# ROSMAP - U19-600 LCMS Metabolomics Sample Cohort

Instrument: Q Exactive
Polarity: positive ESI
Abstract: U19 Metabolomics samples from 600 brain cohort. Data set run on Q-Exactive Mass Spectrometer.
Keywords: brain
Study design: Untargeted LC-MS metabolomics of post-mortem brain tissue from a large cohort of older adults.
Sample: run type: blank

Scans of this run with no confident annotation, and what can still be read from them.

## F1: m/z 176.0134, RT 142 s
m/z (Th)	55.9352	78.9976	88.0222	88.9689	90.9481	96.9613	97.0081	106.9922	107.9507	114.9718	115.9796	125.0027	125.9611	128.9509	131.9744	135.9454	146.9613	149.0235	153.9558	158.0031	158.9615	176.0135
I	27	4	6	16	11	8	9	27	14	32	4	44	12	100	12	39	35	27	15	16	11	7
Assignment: Likely inorganic or metal-containing ion.

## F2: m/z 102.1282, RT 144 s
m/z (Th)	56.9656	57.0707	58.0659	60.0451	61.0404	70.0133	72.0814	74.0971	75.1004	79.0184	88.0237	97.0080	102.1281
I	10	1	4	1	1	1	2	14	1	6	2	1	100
ann	-	C4H9+ loss of C2H7N	C3H8N+ loss of C3H8	-	-	-	C4H10N+ loss of C2H6	C4H12N+ loss of C2H4	-	-	-	-	C6H16N+ (precursor)
Assignment: [M+H]+ of C6H15N; best candidate, uncertain: Triethylamine, CCN(CC)CC. Likely class: Organonitrogen compounds.
Chance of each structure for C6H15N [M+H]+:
  Triethylamine, CCN(CC)CC 0.54
  other 0.46

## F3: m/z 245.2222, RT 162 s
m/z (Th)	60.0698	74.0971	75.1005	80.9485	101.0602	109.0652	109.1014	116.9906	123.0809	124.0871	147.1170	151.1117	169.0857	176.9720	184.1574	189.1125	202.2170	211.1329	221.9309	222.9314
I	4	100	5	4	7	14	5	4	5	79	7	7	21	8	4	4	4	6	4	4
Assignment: No annotation.

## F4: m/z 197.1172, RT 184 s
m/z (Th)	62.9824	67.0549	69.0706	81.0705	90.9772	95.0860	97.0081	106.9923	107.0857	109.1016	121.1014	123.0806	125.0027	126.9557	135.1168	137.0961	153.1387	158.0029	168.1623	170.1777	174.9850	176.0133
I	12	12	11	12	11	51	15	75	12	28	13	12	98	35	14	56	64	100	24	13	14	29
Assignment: Best ion formula, uncertain: C11H17O3+. A better scan would help confirm this. Some main peaks are unassigned, so the spectrum may be mixed.

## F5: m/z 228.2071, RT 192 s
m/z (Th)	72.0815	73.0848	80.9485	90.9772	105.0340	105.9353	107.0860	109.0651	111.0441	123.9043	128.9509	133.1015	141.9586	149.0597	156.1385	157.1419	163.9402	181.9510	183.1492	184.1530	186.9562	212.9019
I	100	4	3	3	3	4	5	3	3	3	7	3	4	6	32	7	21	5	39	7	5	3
ann	C4H10N+ loss of C8H16N2O	-	-	-	-	-	C8H11+ loss of C4H15N3O	-	-	-	-	-	-	-	C9H18NO+ loss of C3H8N2	-	-	-	C10H19N2O+ loss of C2H7N	-	-	-
Assignment: Best ion formula, uncertain: C12H26N3O+. This spectrum alone may not be enough to confirm it.

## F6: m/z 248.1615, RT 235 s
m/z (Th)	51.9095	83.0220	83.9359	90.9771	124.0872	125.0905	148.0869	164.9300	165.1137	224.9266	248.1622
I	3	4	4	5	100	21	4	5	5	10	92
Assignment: Best ion formula, uncertain: C13H23NNaO2+. This ion alone may not settle the call.

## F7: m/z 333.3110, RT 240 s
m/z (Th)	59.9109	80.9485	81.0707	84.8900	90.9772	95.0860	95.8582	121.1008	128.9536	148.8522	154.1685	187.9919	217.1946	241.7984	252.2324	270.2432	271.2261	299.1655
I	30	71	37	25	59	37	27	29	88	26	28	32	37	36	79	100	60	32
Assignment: Unknown.

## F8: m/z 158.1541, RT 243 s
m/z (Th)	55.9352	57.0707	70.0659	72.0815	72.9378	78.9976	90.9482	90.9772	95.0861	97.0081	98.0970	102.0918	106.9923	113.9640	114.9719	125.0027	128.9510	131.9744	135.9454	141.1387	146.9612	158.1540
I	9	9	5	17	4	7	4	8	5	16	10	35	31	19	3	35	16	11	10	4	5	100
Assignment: Composition C9H20NO+; not identified further.

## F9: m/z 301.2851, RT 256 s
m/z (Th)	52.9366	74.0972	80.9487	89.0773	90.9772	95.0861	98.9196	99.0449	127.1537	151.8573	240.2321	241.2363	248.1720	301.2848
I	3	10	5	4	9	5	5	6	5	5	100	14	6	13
ann	-	C4H12N+	-	-	-	C7H11+	-	C5H7O2+	-	-	C15H30NO+ loss of C2H7NO	-	-	C17H37N2O2+ (precursor)
Assignment: Composition C17H37N2O2+; not identified further. A better scan would help confirm this.
Chance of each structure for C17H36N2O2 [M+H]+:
  lauramidopropyl dimethylamine oxide, CCCCCCCCCCCC(=O)NCCC[N+](C)(C)[O-] 0.22
  other 0.78

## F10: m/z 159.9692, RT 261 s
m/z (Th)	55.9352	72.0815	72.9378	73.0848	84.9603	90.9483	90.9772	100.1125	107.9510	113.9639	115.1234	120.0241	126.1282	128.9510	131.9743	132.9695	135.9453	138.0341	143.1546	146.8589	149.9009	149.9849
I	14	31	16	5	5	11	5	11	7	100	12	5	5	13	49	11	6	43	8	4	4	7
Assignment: Likely inorganic or metal-containing ion.

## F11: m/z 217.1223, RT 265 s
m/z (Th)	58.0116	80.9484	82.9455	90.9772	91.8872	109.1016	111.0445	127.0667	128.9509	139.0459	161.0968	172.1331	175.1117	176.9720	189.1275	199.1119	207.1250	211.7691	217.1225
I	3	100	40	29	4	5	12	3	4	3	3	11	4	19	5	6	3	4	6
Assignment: Best ion formula, uncertain: C14H17O2+. Some main peaks are unassigned, so the spectrum may be mixed.

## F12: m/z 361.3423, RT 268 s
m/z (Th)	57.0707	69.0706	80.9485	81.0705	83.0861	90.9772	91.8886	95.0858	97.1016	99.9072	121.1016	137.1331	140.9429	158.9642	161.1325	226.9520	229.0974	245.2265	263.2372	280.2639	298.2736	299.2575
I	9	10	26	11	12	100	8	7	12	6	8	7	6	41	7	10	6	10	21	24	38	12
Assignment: Unassigned.

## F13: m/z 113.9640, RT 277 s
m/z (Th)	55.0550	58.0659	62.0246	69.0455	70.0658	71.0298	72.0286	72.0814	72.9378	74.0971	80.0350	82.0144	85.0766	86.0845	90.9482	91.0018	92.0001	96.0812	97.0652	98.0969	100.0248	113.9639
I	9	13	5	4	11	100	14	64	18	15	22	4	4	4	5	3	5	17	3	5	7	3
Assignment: Unassigned.

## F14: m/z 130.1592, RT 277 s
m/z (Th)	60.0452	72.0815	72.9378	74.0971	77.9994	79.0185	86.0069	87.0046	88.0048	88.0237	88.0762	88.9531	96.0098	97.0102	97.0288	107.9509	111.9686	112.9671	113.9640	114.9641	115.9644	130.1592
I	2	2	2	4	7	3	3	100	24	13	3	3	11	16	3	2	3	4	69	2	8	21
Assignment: Best ion formula, uncertain: C8H20N+. A better scan would help confirm this. Some main peaks are unassigned, so the spectrum may be mixed.

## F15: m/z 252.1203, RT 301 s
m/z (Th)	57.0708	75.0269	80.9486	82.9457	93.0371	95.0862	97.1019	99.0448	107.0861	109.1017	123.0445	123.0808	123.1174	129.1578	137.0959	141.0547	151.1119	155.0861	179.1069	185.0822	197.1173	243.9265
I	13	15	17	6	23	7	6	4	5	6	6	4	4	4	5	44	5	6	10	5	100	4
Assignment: No annotation.

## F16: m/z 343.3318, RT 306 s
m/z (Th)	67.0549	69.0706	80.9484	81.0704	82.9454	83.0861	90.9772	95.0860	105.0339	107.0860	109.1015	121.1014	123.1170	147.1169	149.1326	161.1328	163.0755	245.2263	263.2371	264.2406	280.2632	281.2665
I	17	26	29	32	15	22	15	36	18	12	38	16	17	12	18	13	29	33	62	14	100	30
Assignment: Candidate ion formulas, none certain: C20H43N2O2+ (65% of fragment height).

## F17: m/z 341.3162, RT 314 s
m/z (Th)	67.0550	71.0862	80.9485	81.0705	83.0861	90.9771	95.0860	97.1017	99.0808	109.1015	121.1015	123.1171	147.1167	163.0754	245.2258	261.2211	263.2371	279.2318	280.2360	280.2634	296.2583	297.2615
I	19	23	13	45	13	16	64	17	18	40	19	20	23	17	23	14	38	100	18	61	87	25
ann	C5H7+	C5H11+	-	C6H9+	C6H11+	-	C7H11+	C7H13+	C6H11O+	C8H13+	C9H13+	C9H15+	C11H15+ loss of C9H26N2O2	-	-	-	C18H31O+ loss of C2H10N2O	-	-	C18H34NO+ loss of C2H7NO	C18H34NO2+ loss of C2H7N	-
Assignment: Best ion formula, uncertain: C20H41N2O2+. This ion alone may not settle the call.

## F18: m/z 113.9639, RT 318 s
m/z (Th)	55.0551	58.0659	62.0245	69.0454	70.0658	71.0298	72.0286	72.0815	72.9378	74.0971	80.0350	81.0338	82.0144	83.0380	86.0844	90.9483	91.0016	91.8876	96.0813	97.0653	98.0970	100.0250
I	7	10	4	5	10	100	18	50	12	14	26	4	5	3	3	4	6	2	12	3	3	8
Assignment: Unassigned.

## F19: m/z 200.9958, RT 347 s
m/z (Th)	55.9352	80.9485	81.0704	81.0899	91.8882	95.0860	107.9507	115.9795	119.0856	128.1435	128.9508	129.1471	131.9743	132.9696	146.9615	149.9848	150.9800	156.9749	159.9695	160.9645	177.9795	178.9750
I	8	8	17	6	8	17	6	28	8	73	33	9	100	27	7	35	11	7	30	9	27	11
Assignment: Likely inorganic or metal-containing ion.

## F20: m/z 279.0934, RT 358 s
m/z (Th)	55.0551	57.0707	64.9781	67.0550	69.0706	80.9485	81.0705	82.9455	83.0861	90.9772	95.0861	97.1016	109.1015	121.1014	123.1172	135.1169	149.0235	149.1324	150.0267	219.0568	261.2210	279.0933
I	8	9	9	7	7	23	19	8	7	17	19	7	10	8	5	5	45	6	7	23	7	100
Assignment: Composition C18H16OP+; not identified further. A better scan would help confirm this.

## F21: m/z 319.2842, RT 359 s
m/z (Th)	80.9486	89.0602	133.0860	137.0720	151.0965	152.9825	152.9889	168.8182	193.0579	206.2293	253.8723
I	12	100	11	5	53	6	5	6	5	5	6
ann	-	-	-	-	C6H15O4+ loss of C12H24	-	-	-	-	-	-
Assignment: Likely Triethylene Glycol Monododecyl Ether, CCCCCCCCCCCCOCCOCCOCCO or a close isomer (C18H38O4, [M+H]+). Likely class: Organooxygen compounds.
Chance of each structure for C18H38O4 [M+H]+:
  Triethylene Glycol Monododecyl Ether, CCCCCCCCCCCCOCCOCCOCCO 0.77
  other 0.23

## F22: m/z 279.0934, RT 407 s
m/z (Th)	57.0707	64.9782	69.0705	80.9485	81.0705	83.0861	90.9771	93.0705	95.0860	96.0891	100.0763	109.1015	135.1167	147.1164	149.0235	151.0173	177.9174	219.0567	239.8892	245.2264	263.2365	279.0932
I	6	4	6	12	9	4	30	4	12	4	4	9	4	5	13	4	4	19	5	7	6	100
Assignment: Best ion formula, uncertain: C18H16OP+. A better scan would help confirm this.
